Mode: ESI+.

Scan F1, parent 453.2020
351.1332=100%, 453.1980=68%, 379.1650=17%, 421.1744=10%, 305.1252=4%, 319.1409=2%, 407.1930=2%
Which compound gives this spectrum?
Tentative formulas, best first: C25H29N2O6+ (84% of fragment height). If right, neutral C25H28N2O6, [M+H]+. If C25H29N2O6+: main product ions: 421.1744 C24H25N2O5+, 379.1650 C22H23N2O4+, 351.1332 C20H19N2O4+. RT = 6.0 min

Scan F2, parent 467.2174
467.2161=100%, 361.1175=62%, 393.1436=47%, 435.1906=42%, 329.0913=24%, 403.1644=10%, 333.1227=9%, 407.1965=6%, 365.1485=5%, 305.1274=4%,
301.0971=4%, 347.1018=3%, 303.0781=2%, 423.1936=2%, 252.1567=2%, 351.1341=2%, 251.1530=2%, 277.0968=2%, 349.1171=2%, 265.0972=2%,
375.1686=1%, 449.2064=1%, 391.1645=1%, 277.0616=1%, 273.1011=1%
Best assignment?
Neutral losses: CH4O to 435.1906, C2H4O2 to 407.1965. RT = 6.1 min

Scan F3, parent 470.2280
470.2279=100% C25H32N3O6+ precursor, 438.2014=54% C24H28N3O5+, 410.2064=13% C23H28N3O4+, 116.0706=11% C5H10NO2+, 355.1655=11% C20H23N2O4+, 144.0804=9% C10H10N+, 85.0652=8% C5H9O+, 323.1386=5% C19H19N2O3+, 254.1024=5% C12H16NO5+, 226.1071=4% C11H16NO4+,
271.1066=4% C15H15N2O3+, 411.2139=4%, 102.0552=4% C4H8NO2+, 398.2057=3% C22H28N3O4+, 263.1174=3% C17H15N2O+, 208.0966=3% C11H14NO3+, 295.1277=2% C14H19N2O5+, 366.2186=2%, 70.0654=2%, 327.1551=2%,
366.1774=2%, 180.1007=2%, 185.1071=2%, 223.1233=1%, 338.1851=1%, 279.1123=1%, 337.1544=1%
Identity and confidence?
Ion C25H32N3O6+, likely [M+H]+ of C25H31N3O6; structure open. RT = 6.1 min

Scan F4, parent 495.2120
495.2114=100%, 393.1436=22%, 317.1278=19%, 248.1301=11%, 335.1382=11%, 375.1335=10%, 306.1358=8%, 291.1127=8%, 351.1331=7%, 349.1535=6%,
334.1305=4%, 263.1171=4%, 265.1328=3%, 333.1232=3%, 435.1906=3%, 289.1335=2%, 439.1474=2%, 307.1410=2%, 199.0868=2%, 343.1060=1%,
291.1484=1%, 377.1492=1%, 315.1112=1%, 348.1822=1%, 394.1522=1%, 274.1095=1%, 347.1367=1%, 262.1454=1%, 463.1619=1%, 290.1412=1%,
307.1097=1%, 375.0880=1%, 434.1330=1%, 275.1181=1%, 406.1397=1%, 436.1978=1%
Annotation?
Neutral losses: C2H4O2 to 435.1906, C6H10O4 to 349.1535. Tentative formulas, best first: C27H31N2O7+ (94% of fragment height). If right, neutral C27H30N2O7, [M+H]+. If C27H31N2O7+: main product ions: 435.1906 C25H27N2O5+, 393.1436 C22H21N2O5+, 377.1492 C22H21N2O4+, 375.1335 C22H19N2O4+, 351.1331 C20H19N2O4+, 349.1535 C21H21N2O3+, 335.1382 C20H19N2O3+, 333.1232 C20H17N2O3+, 317.1278 C20H17N2O2+, 291.1484 C19H19N2O+, 291.1127 C18H15N2O2+, 289.1335 C19H17N2O+, 265.1328 C17H17N2O+, 263.1171 C17H15N2O+, 199.0868 C12H11N2O+. RT = 6.1 min

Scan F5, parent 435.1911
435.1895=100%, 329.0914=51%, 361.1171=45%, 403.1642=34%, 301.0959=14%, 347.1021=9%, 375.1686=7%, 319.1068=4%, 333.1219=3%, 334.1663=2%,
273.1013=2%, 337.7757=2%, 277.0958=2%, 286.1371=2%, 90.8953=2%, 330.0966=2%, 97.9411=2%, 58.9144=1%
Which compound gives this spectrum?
Reads as iron adduct ion (FeC18H37NO7+). RT = 6.1 min

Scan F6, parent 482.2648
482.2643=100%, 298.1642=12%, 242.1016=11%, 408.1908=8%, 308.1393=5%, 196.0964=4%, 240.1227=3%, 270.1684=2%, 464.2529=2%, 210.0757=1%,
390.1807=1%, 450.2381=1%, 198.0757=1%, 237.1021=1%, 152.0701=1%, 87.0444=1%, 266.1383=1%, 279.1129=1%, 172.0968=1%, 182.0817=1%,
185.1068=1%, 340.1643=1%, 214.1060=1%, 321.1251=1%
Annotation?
Tentative formulas, best first: C27H36N3O5+ (85% of fragment height). If right, neutral C27H35N3O5, [M+H]+. If C27H36N3O5+: peaks explained: 464.2529 C27H34N3O4+, 450.2381 C26H32N3O4+, 408.1908 C23H26N3O4+, 340.1643 C19H22N3O3+, 308.1393 C18H18N3O2+, 298.1642 C15H24NO5+, 279.1129 C17H15N2O2+, 266.1383 C14H20NO4+, 242.1016 C11H16NO5+, 240.1227 C12H18NO4+, 237.1021 C15H13N2O+, 210.0757 C10H12NO4+, 198.0757 C9H12NO4+, 196.0964 C10H14NO3+, 185.1068 C12H13N2+, 182.0817 C9H12NO3+, 172.0968 C8H14NO3+, 152.0701 C8H10NO2+, 87.0444 C4H7O2+. RT = 6.1 min

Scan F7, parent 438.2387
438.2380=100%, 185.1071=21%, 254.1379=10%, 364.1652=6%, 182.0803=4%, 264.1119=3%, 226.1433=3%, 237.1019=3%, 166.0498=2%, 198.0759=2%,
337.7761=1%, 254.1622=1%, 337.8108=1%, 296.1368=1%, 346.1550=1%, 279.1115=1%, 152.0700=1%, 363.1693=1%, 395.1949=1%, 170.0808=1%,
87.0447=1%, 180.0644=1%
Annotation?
Tentative formulas, best first: C25H32N3O4+ (73% of fragment height). RT = 6.1 min

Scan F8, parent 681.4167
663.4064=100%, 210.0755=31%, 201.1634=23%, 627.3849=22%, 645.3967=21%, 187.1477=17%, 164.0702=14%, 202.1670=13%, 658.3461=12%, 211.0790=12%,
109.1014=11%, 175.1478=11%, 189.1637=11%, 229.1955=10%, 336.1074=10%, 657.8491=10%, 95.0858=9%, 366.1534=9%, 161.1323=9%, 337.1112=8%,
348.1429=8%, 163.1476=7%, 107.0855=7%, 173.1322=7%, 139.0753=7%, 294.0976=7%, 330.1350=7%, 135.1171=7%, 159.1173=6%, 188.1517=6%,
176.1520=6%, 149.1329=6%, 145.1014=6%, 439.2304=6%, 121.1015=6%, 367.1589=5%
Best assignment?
Neutral losses: H2O to 663.4064, 2 H2O to 645.3967, 3 H2O to 627.3849. Fragments with one fitting formula: 173.1322 C13H17+, 163.1476 C12H19+, 161.1323 C12H17+, 145.1014 C11H13+, 139.0753 C8H11O2+, 109.1014 C8H13+, 107.0855 C8H11+, 95.0858 C7H11+. RT = 6.2 min

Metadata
Organism or sample type: Phyla scaberrima
MS platform: Orbitrap Fusion
This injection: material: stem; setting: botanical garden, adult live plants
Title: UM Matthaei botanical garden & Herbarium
Tags: Plant peptides
Accession: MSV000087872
